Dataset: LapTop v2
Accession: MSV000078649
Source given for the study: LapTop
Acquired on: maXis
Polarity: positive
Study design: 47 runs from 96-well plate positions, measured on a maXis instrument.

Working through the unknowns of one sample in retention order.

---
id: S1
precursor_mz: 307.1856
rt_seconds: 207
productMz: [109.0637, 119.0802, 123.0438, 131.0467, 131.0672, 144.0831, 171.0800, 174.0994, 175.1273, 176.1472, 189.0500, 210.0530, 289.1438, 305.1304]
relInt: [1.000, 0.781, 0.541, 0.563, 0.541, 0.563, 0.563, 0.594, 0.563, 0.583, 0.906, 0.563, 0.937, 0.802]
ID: Ion formula probably C16H28NaO4+. This spectrum alone may not be enough to confirm it. Much of the strong signal is not assigned to this ion.

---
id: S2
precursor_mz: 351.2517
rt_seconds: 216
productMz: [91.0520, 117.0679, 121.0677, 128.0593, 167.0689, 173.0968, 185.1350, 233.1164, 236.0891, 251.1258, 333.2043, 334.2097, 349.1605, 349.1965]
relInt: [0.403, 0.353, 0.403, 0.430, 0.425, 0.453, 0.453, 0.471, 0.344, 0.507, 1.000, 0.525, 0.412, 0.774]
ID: Ion formula probably C21H35O4+. This spectrum alone may not be enough to confirm it.

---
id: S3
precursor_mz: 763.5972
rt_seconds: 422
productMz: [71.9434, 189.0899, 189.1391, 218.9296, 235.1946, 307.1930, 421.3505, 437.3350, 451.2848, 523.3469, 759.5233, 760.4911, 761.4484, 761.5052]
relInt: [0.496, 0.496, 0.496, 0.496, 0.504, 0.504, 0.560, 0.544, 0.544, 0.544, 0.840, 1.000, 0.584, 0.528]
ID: Ion formula probably C41H84N2O8P+.

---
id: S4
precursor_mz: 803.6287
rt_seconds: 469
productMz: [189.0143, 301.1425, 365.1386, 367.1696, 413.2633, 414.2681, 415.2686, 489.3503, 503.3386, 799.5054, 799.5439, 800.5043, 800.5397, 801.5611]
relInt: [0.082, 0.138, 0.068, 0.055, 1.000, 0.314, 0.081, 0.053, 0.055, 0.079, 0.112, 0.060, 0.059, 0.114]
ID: Ion formula probably C44H88N2O8P+.

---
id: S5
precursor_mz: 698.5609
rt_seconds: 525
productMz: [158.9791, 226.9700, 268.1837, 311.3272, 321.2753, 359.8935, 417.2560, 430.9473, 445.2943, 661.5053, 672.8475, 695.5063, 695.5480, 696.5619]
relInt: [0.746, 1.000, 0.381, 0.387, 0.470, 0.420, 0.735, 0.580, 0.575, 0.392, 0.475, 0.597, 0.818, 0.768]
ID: Reads as inorganic or metal-containing ion. (p = 0.65)

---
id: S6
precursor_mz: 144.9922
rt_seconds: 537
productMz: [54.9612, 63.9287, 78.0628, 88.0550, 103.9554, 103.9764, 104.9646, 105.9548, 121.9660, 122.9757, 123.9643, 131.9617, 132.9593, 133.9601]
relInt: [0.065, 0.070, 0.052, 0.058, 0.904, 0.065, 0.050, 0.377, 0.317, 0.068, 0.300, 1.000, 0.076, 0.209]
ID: Reads as inorganic or metal-containing ion. (p = 0.80)

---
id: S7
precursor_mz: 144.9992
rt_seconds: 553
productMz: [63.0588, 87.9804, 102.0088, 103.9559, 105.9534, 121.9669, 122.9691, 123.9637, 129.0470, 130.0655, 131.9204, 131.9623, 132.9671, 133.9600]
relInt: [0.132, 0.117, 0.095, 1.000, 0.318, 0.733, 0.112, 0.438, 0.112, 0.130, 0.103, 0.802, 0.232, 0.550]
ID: Reads as inorganic or metal-containing ion. (p = 0.80)
